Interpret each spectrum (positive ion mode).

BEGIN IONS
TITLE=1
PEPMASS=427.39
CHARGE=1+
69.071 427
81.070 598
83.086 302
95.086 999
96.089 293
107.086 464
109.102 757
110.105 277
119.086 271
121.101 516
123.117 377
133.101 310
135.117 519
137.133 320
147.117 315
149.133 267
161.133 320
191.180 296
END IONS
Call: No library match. No confident formula. Fragments with one fitting formula: 137.133 C10H17+, 119.086 C9H11+, 109.102 C8H13+, 107.086 C8H11+, 95.086 C7H11+, 83.086 C6H11+, 81.070 C6H9+, 69.071 C5H9+. RT 7.6 min.

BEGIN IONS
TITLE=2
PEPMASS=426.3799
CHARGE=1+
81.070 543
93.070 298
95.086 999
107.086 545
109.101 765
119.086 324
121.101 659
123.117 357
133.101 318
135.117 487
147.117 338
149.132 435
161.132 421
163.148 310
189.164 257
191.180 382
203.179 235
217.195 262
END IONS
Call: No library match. No confident formula. Fragments with one fitting formula: 119.086 C9H11+, 109.101 C8H13+, 107.086 C8H11+, 95.086 C7H11+, 93.070 C7H9+, 81.070 C6H9+. RT 7.4 min.

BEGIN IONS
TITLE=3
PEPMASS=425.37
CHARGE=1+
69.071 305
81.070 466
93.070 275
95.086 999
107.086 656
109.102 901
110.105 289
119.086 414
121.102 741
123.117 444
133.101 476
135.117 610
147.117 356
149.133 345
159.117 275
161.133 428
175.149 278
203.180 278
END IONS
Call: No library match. No confident formula. Fragments with one fitting formula: 119.086 C9H11+, 109.102 C8H13+, 107.086 C8H11+, 95.086 C7H11+, 93.070 C7H9+, 81.070 C6H9+, 69.071 C5H9+. RT 7.6 min.

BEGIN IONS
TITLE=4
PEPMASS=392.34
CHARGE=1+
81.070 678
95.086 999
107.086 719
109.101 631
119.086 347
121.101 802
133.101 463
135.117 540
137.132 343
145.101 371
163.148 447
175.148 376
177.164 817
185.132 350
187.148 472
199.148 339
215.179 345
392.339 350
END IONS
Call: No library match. No confident formula. Fragments with one fitting formula: 137.132 C10H17+, 119.086 C9H11+, 109.101 C8H13+, 107.086 C8H11+, 95.086 C7H11+, 81.070 C6H9+. RT 7.5 min.

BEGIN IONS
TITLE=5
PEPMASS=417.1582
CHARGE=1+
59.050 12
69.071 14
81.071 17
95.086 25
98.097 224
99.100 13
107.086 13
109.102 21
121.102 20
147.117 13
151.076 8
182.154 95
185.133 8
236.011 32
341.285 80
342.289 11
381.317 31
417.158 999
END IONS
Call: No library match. No confident formula. Fragments with one fitting formula: 109.102 C8H13+, 107.086 C8H11+, 98.097 C6H12N+, 95.086 C7H11+, 81.071 C6H9+, 69.071 C5H9+. RT 7.7 min.

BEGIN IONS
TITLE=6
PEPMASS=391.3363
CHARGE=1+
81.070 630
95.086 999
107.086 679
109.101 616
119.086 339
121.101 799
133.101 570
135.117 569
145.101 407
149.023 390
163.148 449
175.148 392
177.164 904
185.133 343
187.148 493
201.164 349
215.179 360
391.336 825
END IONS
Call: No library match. No confident formula. Fragments with one fitting formula: 119.086 C9H11+, 109.101 C8H13+, 107.086 C8H11+, 95.086 C7H11+, 81.070 C6H9+. RT 7.5 min.

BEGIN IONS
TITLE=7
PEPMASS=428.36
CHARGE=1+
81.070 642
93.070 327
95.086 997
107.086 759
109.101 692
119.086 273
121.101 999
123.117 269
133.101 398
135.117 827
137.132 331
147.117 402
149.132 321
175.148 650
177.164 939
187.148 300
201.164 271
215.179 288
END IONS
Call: Tentative composition C29H47O2+. The selected precursor is its M+1 isotope peak. Estimated probability 0.67. RT 7.5 min.

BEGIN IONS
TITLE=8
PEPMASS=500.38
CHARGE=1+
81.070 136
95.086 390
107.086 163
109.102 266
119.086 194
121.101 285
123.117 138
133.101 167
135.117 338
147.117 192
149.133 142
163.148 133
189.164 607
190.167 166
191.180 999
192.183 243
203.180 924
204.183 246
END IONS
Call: Tentative composition C32H51O4+. The selected precursor is its M+1 isotope peak. Estimated probability 0.63. RT 7.7 min.

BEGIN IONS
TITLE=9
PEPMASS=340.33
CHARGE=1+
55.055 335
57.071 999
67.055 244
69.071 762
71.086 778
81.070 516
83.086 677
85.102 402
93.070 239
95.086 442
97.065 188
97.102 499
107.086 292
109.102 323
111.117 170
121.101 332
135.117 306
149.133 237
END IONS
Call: Tentative composition C22H43O2+. The selected precursor is its M+1 isotope peak. Estimated probability 0.73. RT 7.6 min.

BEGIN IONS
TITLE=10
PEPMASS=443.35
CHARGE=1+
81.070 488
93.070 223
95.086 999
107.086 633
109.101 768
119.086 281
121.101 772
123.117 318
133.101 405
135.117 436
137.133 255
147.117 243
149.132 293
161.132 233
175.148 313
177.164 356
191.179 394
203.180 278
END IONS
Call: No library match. No confident formula. Fragments with one fitting formula: 137.133 C10H17+, 119.086 C9H11+, 109.101 C8H13+, 107.086 C8H11+, 95.086 C7H11+, 93.070 C7H9+, 81.070 C6H9+. RT 7.5 min.

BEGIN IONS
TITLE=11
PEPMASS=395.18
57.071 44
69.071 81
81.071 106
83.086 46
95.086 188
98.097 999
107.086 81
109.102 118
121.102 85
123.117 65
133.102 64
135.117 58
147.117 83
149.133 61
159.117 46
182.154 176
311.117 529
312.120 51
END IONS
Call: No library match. No confident formula. Fragments with one fitting formula: 109.102 C8H13+, 107.086 C8H11+, 98.097 C6H12N+, 95.086 C7H11+, 81.071 C6H9+, 69.071 C5H9+. RT 7.7 min.

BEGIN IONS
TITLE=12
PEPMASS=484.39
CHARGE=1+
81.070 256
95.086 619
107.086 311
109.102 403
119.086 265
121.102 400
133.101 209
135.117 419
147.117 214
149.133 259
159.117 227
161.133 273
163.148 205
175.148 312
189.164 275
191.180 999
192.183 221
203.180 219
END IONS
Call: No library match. No confident formula. Fragments with one fitting formula: 119.086 C9H11+, 109.102 C8H13+, 107.086 C8H11+, 95.086 C7H11+, 81.070 C6H9+. RT 7.6 min.

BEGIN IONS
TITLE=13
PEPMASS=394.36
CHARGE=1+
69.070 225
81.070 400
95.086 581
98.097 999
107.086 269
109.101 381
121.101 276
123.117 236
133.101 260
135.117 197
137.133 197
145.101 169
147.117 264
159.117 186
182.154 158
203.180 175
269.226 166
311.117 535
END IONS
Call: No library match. No confident formula. Fragments with one fitting formula: 137.133 C10H17+, 109.101 C8H13+, 107.086 C8H11+, 98.097 C6H12N+, 95.086 C7H11+, 81.070 C6H9+, 69.070 C5H9+. RT 7.7 min.

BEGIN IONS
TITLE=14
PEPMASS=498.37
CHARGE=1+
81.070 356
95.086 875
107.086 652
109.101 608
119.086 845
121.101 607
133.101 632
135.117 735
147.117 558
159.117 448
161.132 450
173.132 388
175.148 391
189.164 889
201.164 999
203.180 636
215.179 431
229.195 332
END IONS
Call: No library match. No confident formula. Fragments with one fitting formula: 119.086 C9H11+, 109.101 C8H13+, 107.086 C8H11+, 95.086 C7H11+, 81.070 C6H9+. RT 7.6 min.

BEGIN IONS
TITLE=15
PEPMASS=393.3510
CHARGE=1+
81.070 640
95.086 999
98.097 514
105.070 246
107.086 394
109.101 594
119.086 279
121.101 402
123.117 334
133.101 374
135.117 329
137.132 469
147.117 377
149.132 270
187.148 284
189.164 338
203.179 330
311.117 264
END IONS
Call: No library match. No confident formula. Fragments with one fitting formula: 137.132 C10H17+, 119.086 C9H11+, 109.101 C8H13+, 107.086 C8H11+, 105.070 C8H9+, 98.097 C6H12N+, 95.086 C7H11+, 81.070 C6H9+. RT 7.4 min.

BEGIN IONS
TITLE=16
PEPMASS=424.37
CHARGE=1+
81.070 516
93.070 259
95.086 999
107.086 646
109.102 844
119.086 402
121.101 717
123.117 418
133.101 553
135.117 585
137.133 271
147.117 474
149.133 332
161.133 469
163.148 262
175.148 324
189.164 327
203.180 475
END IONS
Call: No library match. No confident formula. Fragments with one fitting formula: 137.133 C10H17+, 119.086 C9H11+, 109.102 C8H13+, 107.086 C8H11+, 95.086 C7H11+, 93.070 C7H9+, 81.070 C6H9+. RT 7.5 min.

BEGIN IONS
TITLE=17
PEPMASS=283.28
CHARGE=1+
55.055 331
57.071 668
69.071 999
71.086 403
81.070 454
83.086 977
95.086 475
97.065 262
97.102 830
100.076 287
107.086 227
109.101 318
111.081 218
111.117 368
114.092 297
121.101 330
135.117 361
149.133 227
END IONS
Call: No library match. No confident formula. Fragments with one fitting formula: 83.086 C6H11+, 81.070 C6H9+, 71.086 C5H11+, 69.071 C5H9+, 57.071 C4H9+, 55.055 C4H7+. RT 7.7 min.

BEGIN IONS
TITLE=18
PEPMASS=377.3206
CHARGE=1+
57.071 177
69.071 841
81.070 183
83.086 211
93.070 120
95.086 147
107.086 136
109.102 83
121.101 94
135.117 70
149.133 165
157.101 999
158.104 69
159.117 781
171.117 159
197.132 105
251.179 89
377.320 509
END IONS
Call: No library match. No confident formula. Fragments with one fitting formula: 171.117 C13H15+, 157.101 C12H13+, 109.102 C8H13+, 107.086 C8H11+, 95.086 C7H11+, 93.070 C7H9+, 83.086 C6H11+, 81.070 C6H9+, 69.071 C5H9+, 57.071 C4H9+. RT 7.4 min.

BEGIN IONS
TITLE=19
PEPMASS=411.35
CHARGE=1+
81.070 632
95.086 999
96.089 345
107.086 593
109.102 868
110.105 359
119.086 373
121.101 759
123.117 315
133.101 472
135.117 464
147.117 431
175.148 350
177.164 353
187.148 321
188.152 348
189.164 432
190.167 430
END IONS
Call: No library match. No confident formula. Fragments with one fitting formula: 119.086 C9H11+, 109.102 C8H13+, 107.086 C8H11+, 95.086 C7H11+, 81.070 C6H9+. RT 7.5 min.

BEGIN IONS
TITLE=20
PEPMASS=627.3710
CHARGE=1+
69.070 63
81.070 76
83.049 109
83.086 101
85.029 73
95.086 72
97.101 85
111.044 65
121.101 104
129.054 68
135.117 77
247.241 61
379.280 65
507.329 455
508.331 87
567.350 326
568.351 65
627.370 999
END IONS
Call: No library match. No confident formula. Fragments with one fitting formula: 111.044 C6H7O2+, 97.101 C7H13+, 95.086 C7H11+, 85.029 C4H5O2+, 83.086 C6H11+, 83.049 C5H7O+, 81.070 C6H9+, 69.070 C5H9+. RT 7.4 min.

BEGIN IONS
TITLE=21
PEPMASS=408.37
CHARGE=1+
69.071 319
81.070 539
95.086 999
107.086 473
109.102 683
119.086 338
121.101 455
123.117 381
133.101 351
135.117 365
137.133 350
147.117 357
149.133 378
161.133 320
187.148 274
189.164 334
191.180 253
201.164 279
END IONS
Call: Tentative composition C30H47+. The selected precursor is its M+1 isotope peak. Estimated probability 0.84. RT 7.6 min.

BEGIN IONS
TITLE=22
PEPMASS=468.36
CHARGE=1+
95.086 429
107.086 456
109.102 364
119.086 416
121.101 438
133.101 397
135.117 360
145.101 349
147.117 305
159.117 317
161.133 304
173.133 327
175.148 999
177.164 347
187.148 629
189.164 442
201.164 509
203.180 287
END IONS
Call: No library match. No confident formula. Fragments with one fitting formula: 119.086 C9H11+, 109.102 C8H13+, 107.086 C8H11+, 95.086 C7H11+. RT 7.5 min.

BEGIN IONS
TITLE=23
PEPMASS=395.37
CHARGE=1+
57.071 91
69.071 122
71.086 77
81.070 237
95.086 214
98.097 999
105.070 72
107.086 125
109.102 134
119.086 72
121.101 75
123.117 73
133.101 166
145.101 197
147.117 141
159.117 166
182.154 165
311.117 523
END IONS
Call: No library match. No confident formula. Fragments with one fitting formula: 119.086 C9H11+, 109.102 C8H13+, 107.086 C8H11+, 105.070 C8H9+, 98.097 C6H12N+, 95.086 C7H11+, 81.070 C6H9+, 71.086 C5H11+, 69.071 C5H9+, 57.071 C4H9+. RT 7.7 min.

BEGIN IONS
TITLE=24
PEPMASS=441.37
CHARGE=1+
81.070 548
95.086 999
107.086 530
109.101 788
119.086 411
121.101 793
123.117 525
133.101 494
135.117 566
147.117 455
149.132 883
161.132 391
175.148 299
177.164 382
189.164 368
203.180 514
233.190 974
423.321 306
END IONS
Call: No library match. No confident formula. Fragments with one fitting formula: 119.086 C9H11+, 109.101 C8H13+, 107.086 C8H11+, 95.086 C7H11+, 81.070 C6H9+. RT 7.6 min.

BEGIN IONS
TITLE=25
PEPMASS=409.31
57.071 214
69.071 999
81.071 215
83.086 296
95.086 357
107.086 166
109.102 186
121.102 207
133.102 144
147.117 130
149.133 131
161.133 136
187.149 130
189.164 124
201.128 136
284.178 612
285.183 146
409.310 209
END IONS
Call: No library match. No confident formula. Fragments with one fitting formula: 109.102 C8H13+, 107.086 C8H11+, 95.086 C7H11+, 83.086 C6H11+, 81.071 C6H9+. RT 7.7 min.

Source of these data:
Sample origin: Euphorbiaceae
Mass spectrometer: Q-Exactive Plus
Preparation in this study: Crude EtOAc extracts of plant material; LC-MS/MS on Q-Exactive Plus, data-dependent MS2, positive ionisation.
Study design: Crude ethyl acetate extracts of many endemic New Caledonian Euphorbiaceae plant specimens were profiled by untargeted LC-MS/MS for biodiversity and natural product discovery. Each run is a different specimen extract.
Setting: New Caledonia
Material: plant crude extract
Extract: ethyl acetate
Method: Q-Exactive Plus, ddMS2, positive mode
Title: New Caledonian Euphorbiaceae part2
